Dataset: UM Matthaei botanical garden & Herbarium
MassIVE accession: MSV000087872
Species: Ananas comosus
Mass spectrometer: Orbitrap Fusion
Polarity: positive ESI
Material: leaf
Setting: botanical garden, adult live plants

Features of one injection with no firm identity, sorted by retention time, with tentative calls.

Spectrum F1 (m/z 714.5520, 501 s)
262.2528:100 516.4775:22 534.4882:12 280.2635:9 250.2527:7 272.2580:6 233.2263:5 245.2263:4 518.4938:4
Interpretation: A weak lead: HexCer 34:2;O3, C40H75NO9, [M+H]+.
Assigned peaks: m/z 534.4882 C34H64NO3+; m/z 518.4938 C34H64NO2+; m/z 516.4775 C34H62NO2+; m/z 280.2635 C18H34NO+; m/z 272.2580 C16H34NO2+; m/z 262.2528 C18H32N+; m/z 250.2527 C17H32N+; m/z 245.2263 C18H29+; m/z 233.2263 C17H29+

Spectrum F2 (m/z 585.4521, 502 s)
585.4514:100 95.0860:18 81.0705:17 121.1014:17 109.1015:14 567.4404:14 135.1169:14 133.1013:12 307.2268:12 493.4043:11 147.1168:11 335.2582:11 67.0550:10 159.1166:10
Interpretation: Tentative composition C37H61O5+.
Assigned peaks: m/z 585.4514 precursor; m/z 567.4404 C37H59O4+ (H2O lost); m/z 493.4043 C34H53O2+ (C3H8O3 lost); m/z 335.2582 C21H35O3+; m/z 307.2268 C19H31O3+; m/z 159.1166 C12H15+; m/z 147.1168 C11H15+; m/z 135.1169 C10H15+; m/z 133.1013 C10H13+; m/z 121.1014 C9H13+; m/z 109.1015 C8H13+; m/z 95.0860 C7H11+; m/z 81.0705 C6H9+; m/z 67.0550 C5H7+

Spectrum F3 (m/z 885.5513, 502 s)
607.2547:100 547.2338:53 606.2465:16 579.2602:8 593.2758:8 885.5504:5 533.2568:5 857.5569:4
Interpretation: Tentatively Pheophytin-b, C=Cc1c(C)c2cc3nc(c4c5[nH]c(cc6nc(cc1[nH]2)C(C=O)=C6CC)c(C)c5C(=O)C4C(=O)OC)C(CCC(=O)OCC=C(C)CCCC(C)CCCC(C)CCCC(C)C)C3C or a related isomer (C55H72N4O6, [M+H]+). Likely class: Tetrapyrroles and derivatives.
Structure candidates for C55H72N4O6 [M+H]+, most likely first: Pheophytin-b, C=Cc1c(C)c2cc3nc(c4c5[nH]c(cc6nc(cc1[nH]2)C(C=O)=C6CC)c(C)c5C(=O)C4C(=O)OC)C(CCC(=O)OCC=C(C)CCCC(C)CCCC(C)CCCC(C)C)C3C: 66%; none of these: 34%
Assigned peaks: m/z 885.5504 precursor; m/z 857.5569 C54H73N4O5+ (CO lost); m/z 607.2547 C35H35N4O6+; m/z 606.2465 C35H34N4O6+•; m/z 593.2758 C35H37N4O5+; m/z 579.2602 C34H35N4O5+; m/z 547.2338 C33H31N4O4+; m/z 533.2568 C33H33N4O3+

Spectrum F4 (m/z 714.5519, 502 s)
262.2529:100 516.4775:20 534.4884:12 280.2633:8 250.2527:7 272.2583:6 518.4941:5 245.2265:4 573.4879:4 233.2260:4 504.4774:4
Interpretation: A weak lead: HexCer 34:2;O3, C40H75NO9, [M+H]+.
Assigned peaks: m/z 573.4879 C37H65O4+; m/z 534.4884 C34H64NO3+; m/z 518.4941 C34H64NO2+; m/z 516.4775 C34H62NO2+; m/z 504.4774 C33H62NO2+; m/z 280.2633 C18H34NO+; m/z 272.2583 C16H34NO2+; m/z 262.2529 C18H32N+; m/z 250.2527 C17H32N+; m/z 245.2265 C18H29+; m/z 233.2260 C17H29+

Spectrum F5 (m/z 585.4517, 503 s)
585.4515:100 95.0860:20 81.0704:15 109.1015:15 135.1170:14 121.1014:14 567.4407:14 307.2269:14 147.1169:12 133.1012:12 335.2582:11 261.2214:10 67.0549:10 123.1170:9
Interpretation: Tentative composition C37H61O5+.
Assigned peaks: m/z 585.4515 precursor; m/z 567.4407 C37H59O4+ (H2O lost); m/z 335.2582 C21H35O3+; m/z 307.2269 C19H31O3+; m/z 261.2214 C18H29O+; m/z 147.1169 C11H15+; m/z 135.1170 C10H15+; m/z 133.1012 C10H13+; m/z 123.1170 C9H15+; m/z 121.1014 C9H13+; m/z 109.1015 C8H13+; m/z 95.0860 C7H11+; m/z 81.0704 C6H9+; m/z 67.0549 C5H7+

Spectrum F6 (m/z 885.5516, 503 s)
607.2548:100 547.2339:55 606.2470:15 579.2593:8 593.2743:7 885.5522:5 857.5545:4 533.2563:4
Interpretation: Tentatively Pheophytin-b, C=Cc1c(C)c2cc3nc(c4c5[nH]c(cc6nc(cc1[nH]2)C(C=O)=C6CC)c(C)c5C(=O)C4C(=O)OC)C(CCC(=O)OCC=C(C)CCCC(C)CCCC(C)CCCC(C)C)C3C or a related isomer (C55H72N4O6, [M+H]+). Likely class: Tetrapyrroles and derivatives.
Structure candidates for C55H72N4O6 [M+H]+, most likely first: Pheophytin-b, C=Cc1c(C)c2cc3nc(c4c5[nH]c(cc6nc(cc1[nH]2)C(C=O)=C6CC)c(C)c5C(=O)C4C(=O)OC)C(CCC(=O)OCC=C(C)CCCC(C)CCCC(C)CCCC(C)C)C3C: 66%; none of these: 34%
Assigned peaks: m/z 885.5522 precursor; m/z 857.5545 C54H73N4O5+ (CO lost); m/z 607.2548 C35H35N4O6+; m/z 606.2470 C35H34N4O6+•; m/z 593.2743 C35H37N4O5+; m/z 579.2593 C34H35N4O5+; m/z 547.2339 C33H31N4O4+; m/z 533.2563 C33H33N4O3+

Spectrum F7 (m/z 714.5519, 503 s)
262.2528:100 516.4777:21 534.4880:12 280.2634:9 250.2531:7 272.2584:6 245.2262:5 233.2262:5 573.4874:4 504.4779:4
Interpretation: A weak lead: HexCer 34:2;O3, C40H75NO9, [M+H]+.
Assigned peaks: m/z 573.4874 C37H65O4+; m/z 534.4880 C34H64NO3+; m/z 516.4777 C34H62NO2+; m/z 504.4779 C33H62NO2+; m/z 280.2634 C18H34NO+; m/z 272.2584 C16H34NO2+; m/z 262.2528 C18H32N+; m/z 250.2531 C17H32N+; m/z 245.2262 C18H29+; m/z 233.2262 C17H29+

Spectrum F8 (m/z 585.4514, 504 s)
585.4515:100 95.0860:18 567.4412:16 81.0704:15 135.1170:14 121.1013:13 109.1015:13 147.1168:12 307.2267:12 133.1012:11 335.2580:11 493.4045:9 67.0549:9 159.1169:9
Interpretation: Tentative composition C37H61O5+.
Assigned peaks: m/z 585.4515 precursor; m/z 567.4412 C37H59O4+ (H2O lost); m/z 493.4045 C34H53O2+ (C3H8O3 lost); m/z 335.2580 C21H35O3+; m/z 307.2267 C19H31O3+; m/z 159.1169 C12H15+; m/z 147.1168 C11H15+; m/z 135.1170 C10H15+; m/z 133.1012 C10H13+; m/z 121.1013 C9H13+; m/z 109.1015 C8H13+; m/z 95.0860 C7H11+; m/z 81.0704 C6H9+; m/z 67.0549 C5H7+

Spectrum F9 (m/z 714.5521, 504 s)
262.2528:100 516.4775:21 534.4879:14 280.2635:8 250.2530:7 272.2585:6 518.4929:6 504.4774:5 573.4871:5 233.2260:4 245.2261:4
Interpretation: A weak lead: HexCer 34:2;O3, C40H75NO9, [M+H]+.
Assigned peaks: m/z 573.4871 C37H65O4+; m/z 534.4879 C34H64NO3+; m/z 518.4929 C34H64NO2+; m/z 516.4775 C34H62NO2+; m/z 504.4774 C33H62NO2+; m/z 280.2635 C18H34NO+; m/z 272.2585 C16H34NO2+; m/z 262.2528 C18H32N+; m/z 250.2530 C17H32N+; m/z 245.2261 C18H29+; m/z 233.2260 C17H29+

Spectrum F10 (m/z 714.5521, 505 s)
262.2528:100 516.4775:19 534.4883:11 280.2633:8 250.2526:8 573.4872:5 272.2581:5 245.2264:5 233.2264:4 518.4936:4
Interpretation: A weak lead: HexCer 34:2;O3, C40H75NO9, [M+H]+.
Assigned peaks: m/z 573.4872 C37H65O4+; m/z 534.4883 C34H64NO3+; m/z 518.4936 C34H64NO2+; m/z 516.4775 C34H62NO2+; m/z 280.2633 C18H34NO+; m/z 272.2581 C16H34NO2+; m/z 262.2528 C18H32N+; m/z 250.2526 C17H32N+; m/z 245.2264 C18H29+; m/z 233.2264 C17H29+

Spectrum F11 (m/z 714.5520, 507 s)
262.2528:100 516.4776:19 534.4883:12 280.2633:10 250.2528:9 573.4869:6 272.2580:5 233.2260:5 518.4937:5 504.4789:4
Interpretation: A weak lead: HexCer 34:2;O3, C40H75NO9, [M+H]+.
Assigned peaks: m/z 573.4869 C37H65O4+; m/z 534.4883 C34H64NO3+; m/z 518.4937 C34H64NO2+; m/z 516.4776 C34H62NO2+; m/z 504.4789 C33H62NO2+; m/z 280.2633 C18H34NO+; m/z 272.2580 C16H34NO2+; m/z 262.2528 C18H32N+; m/z 250.2528 C17H32N+; m/z 233.2260 C17H29+

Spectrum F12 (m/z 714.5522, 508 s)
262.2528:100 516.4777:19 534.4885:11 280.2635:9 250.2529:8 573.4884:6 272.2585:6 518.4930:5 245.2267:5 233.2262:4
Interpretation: A weak lead: HexCer 34:2;O3, C40H75NO9, [M+H]+.
Assigned peaks: m/z 573.4884 C37H65O4+; m/z 534.4885 C34H64NO3+; m/z 518.4930 C34H64NO2+; m/z 516.4777 C34H62NO2+; m/z 280.2635 C18H34NO+; m/z 272.2585 C16H34NO2+; m/z 262.2528 C18H32N+; m/z 250.2529 C17H32N+; m/z 245.2267 C18H29+; m/z 233.2262 C17H29+

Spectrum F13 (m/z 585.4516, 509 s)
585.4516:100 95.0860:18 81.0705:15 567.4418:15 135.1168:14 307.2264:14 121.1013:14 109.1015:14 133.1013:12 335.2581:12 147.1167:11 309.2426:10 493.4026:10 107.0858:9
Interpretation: Tentative composition C37H61O5+.
Assigned peaks: m/z 585.4516 precursor; m/z 567.4418 C37H59O4+ (H2O lost); m/z 493.4026 C34H53O2+ (C3H8O3 lost); m/z 335.2581 C21H35O3+; m/z 309.2426 C19H33O3+; m/z 307.2264 C19H31O3+; m/z 147.1167 C11H15+; m/z 135.1168 C10H15+; m/z 133.1013 C10H13+; m/z 121.1013 C9H13+; m/z 109.1015 C8H13+; m/z 107.0858 C8H11+; m/z 95.0860 C7H11+; m/z 81.0705 C6H9+

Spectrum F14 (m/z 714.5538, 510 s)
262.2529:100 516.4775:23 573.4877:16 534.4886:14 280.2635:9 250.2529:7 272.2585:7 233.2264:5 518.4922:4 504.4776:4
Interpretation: A weak lead: HexCer 34:2;O3, C40H75NO9, [M+H]+.
Assigned peaks: m/z 573.4877 C37H65O4+; m/z 534.4886 C34H64NO3+; m/z 518.4922 C34H64NO2+; m/z 516.4775 C34H62NO2+; m/z 504.4776 C33H62NO2+; m/z 280.2635 C18H34NO+; m/z 272.2585 C16H34NO2+; m/z 262.2529 C18H32N+; m/z 250.2529 C17H32N+; m/z 233.2264 C17H29+

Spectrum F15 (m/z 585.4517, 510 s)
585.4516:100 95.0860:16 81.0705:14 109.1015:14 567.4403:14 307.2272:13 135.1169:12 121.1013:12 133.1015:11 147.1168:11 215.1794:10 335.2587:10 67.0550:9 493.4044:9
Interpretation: Tentative composition C37H61O5+.
Assigned peaks: m/z 585.4516 precursor; m/z 567.4403 C37H59O4+ (H2O lost); m/z 493.4044 C34H53O2+ (C3H8O3 lost); m/z 335.2587 C21H35O3+; m/z 307.2272 C19H31O3+; m/z 215.1794 C16H23+; m/z 147.1168 C11H15+; m/z 135.1169 C10H15+; m/z 133.1015 C10H13+; m/z 121.1013 C9H13+; m/z 109.1015 C8H13+; m/z 95.0860 C7H11+; m/z 81.0705 C6H9+; m/z 67.0550 C5H7+

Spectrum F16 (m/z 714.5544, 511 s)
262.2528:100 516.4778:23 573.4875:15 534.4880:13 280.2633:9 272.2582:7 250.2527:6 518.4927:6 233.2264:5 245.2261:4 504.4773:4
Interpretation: A weak lead: HexCer 34:2;O3, C40H75NO9, [M+H]+.
Assigned peaks: m/z 573.4875 C37H65O4+; m/z 534.4880 C34H64NO3+; m/z 518.4927 C34H64NO2+; m/z 516.4778 C34H62NO2+; m/z 504.4773 C33H62NO2+; m/z 280.2633 C18H34NO+; m/z 272.2582 C16H34NO2+; m/z 262.2528 C18H32N+; m/z 250.2527 C17H32N+; m/z 245.2261 C18H29+; m/z 233.2264 C17H29+

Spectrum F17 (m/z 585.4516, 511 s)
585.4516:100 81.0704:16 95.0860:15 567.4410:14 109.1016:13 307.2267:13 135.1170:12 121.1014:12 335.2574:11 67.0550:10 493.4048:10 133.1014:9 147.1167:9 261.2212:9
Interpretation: Tentative composition C37H61O5+.
Assigned peaks: m/z 585.4516 precursor; m/z 567.4410 C37H59O4+ (H2O lost); m/z 493.4048 C34H53O2+ (C3H8O3 lost); m/z 335.2574 C21H35O3+; m/z 307.2267 C19H31O3+; m/z 261.2212 C18H29O+; m/z 147.1167 C11H15+; m/z 135.1170 C10H15+; m/z 133.1014 C10H13+; m/z 121.1014 C9H13+; m/z 109.1016 C8H13+; m/z 95.0860 C7H11+; m/z 81.0704 C6H9+; m/z 67.0550 C5H7+

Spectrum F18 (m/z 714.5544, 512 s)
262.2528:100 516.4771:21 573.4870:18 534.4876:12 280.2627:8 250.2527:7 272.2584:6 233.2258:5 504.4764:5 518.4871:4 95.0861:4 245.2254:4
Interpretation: A weak lead: HexCer 34:2;O3, C40H75NO9, [M+H]+.
Assigned peaks: m/z 573.4870 C37H65O4+; m/z 534.4876 C34H64NO3+; m/z 516.4771 C34H62NO2+; m/z 504.4764 C33H62NO2+; m/z 280.2627 C18H34NO+; m/z 272.2584 C16H34NO2+; m/z 262.2528 C18H32N+; m/z 250.2527 C17H32N+; m/z 245.2254 C18H29+; m/z 233.2258 C17H29+; m/z 95.0861 C7H11+

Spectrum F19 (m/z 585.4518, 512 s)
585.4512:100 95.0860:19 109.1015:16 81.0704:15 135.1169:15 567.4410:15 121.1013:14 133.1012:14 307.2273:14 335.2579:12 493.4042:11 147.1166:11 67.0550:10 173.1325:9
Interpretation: Tentative composition C37H61O5+.
Assigned peaks: m/z 585.4512 precursor; m/z 567.4410 C37H59O4+ (H2O lost); m/z 493.4042 C34H53O2+ (C3H8O3 lost); m/z 335.2579 C21H35O3+; m/z 307.2273 C19H31O3+; m/z 173.1325 C13H17+; m/z 147.1166 C11H15+; m/z 135.1169 C10H15+; m/z 133.1012 C10H13+; m/z 121.1013 C9H13+; m/z 109.1015 C8H13+; m/z 95.0860 C7H11+; m/z 81.0704 C6H9+; m/z 67.0550 C5H7+

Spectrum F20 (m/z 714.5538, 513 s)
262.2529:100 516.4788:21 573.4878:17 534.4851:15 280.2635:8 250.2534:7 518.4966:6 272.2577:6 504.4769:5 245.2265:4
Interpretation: A weak lead: HexCer 34:2;O3, C40H75NO9, [M+H]+.
Assigned peaks: m/z 573.4878 C37H65O4+; m/z 516.4788 C34H62NO2+; m/z 504.4769 C33H62NO2+; m/z 280.2635 C18H34NO+; m/z 272.2577 C16H34NO2+; m/z 262.2529 C18H32N+; m/z 250.2534 C17H32N+; m/z 245.2265 C18H29+

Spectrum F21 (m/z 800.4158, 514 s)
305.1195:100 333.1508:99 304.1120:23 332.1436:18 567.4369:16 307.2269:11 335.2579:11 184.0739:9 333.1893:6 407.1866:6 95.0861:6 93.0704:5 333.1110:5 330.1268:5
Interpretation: Fragments with one fitting formula: 95.0861 C7H11+, 93.0704 C7H9+.

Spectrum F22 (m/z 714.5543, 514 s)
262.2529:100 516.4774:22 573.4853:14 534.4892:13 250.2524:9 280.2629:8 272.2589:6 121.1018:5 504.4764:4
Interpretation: A weak lead: HexCer 34:2;O3, C40H75NO9, [M+H]+.
Assigned peaks: m/z 573.4853 C37H65O4+; m/z 534.4892 C34H64NO3+; m/z 516.4774 C34H62NO2+; m/z 504.4764 C33H62NO2+; m/z 280.2629 C18H34NO+; m/z 272.2589 C16H34NO2+; m/z 262.2529 C18H32N+; m/z 250.2524 C17H32N+; m/z 121.1018 C9H13+

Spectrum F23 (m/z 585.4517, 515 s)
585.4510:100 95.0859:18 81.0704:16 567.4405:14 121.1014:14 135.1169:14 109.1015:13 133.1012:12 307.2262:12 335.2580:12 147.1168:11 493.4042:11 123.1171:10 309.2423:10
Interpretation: Tentative composition C37H61O5+.
Assigned peaks: m/z 585.4510 precursor; m/z 567.4405 C37H59O4+ (H2O lost); m/z 493.4042 C34H53O2+ (C3H8O3 lost); m/z 335.2580 C21H35O3+; m/z 309.2423 C19H33O3+; m/z 307.2262 C19H31O3+; m/z 147.1168 C11H15+; m/z 135.1169 C10H15+; m/z 133.1012 C10H13+; m/z 123.1171 C9H15+; m/z 121.1014 C9H13+; m/z 109.1015 C8H13+; m/z 95.0859 C7H11+; m/z 81.0704 C6H9+

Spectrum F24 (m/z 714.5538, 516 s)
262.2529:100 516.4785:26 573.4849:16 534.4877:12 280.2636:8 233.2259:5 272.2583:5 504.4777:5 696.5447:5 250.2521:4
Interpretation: A weak lead: HexCer 34:2;O3, C40H75NO9, [M+H]+.
Assigned peaks: m/z 696.5447 C40H74NO8+ (H2O lost); m/z 534.4877 C34H64NO3+; m/z 516.4785 C34H62NO2+; m/z 504.4777 C33H62NO2+; m/z 280.2636 C18H34NO+; m/z 272.2583 C16H34NO2+; m/z 262.2529 C18H32N+; m/z 250.2521 C17H32N+; m/z 233.2259 C17H29+

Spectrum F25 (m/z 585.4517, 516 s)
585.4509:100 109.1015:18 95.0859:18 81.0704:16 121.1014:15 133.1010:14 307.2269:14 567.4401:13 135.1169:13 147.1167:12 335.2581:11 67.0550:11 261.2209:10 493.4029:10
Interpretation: Tentative composition C37H61O5+.
Assigned peaks: m/z 585.4509 precursor; m/z 567.4401 C37H59O4+ (H2O lost); m/z 493.4029 C34H53O2+ (C3H8O3 lost); m/z 335.2581 C21H35O3+; m/z 307.2269 C19H31O3+; m/z 261.2209 C18H29O+; m/z 147.1167 C11H15+; m/z 135.1169 C10H15+; m/z 133.1010 C10H13+; m/z 121.1014 C9H13+; m/z 109.1015 C8H13+; m/z 95.0859 C7H11+; m/z 81.0704 C6H9+; m/z 67.0550 C5H7+

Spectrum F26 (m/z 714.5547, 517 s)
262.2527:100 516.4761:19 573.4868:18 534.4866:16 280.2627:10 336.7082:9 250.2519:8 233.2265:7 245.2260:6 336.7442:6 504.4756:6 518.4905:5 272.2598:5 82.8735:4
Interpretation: A weak lead: HexCer 34:2;O3, C40H75NO9, [M+H]+.
Assigned peaks: m/z 573.4868 C37H65O4+; m/z 534.4866 C34H64NO3+; m/z 516.4761 C34H62NO2+; m/z 504.4756 C33H62NO2+; m/z 280.2627 C18H34NO+; m/z 272.2598 C16H34NO2+; m/z 262.2527 C18H32N+; m/z 250.2519 C17H32N+; m/z 245.2260 C18H29+; m/z 233.2265 C17H29+

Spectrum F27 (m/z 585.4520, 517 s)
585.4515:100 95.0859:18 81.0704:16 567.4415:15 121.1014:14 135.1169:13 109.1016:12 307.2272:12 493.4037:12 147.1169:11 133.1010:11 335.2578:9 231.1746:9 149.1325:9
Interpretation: Tentative composition C37H61O5+.
Assigned peaks: m/z 585.4515 precursor; m/z 567.4415 C37H59O4+ (H2O lost); m/z 493.4037 C34H53O2+ (C3H8O3 lost); m/z 335.2578 C21H35O3+; m/z 307.2272 C19H31O3+; m/z 231.1746 C16H23O+; m/z 149.1325 C11H17+; m/z 147.1169 C11H15+; m/z 135.1169 C10H15+; m/z 133.1010 C10H13+; m/z 121.1014 C9H13+; m/z 109.1016 C8H13+; m/z 95.0859 C7H11+; m/z 81.0704 C6H9+

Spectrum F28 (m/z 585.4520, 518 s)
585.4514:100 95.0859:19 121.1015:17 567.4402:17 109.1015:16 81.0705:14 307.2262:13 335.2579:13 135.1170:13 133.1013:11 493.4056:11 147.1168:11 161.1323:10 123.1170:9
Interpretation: Tentative composition C37H61O5+.
Assigned peaks: m/z 585.4514 precursor; m/z 567.4402 C37H59O4+ (H2O lost); m/z 493.4056 C34H53O2+ (C3H8O3 lost); m/z 335.2579 C21H35O3+; m/z 307.2262 C19H31O3+; m/z 161.1323 C12H17+; m/z 147.1168 C11H15+; m/z 135.1170 C10H15+; m/z 133.1013 C10H13+; m/z 123.1170 C9H15+; m/z 121.1015 C9H13+; m/z 109.1015 C8H13+; m/z 95.0859 C7H11+; m/z 81.0705 C6H9+

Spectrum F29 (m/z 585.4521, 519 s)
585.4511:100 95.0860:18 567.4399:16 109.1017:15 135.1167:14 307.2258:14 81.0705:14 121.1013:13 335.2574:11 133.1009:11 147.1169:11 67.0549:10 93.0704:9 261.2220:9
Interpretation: Tentative composition C37H61O5+.
Assigned peaks: m/z 585.4511 precursor; m/z 567.4399 C37H59O4+ (H2O lost); m/z 335.2574 C21H35O3+; m/z 307.2258 C19H31O3+; m/z 261.2220 C18H29O+; m/z 147.1169 C11H15+; m/z 135.1167 C10H15+; m/z 133.1009 C10H13+; m/z 121.1013 C9H13+; m/z 109.1017 C8H13+; m/z 95.0860 C7H11+; m/z 93.0704 C7H9+; m/z 81.0705 C6H9+; m/z 67.0549 C5H7+
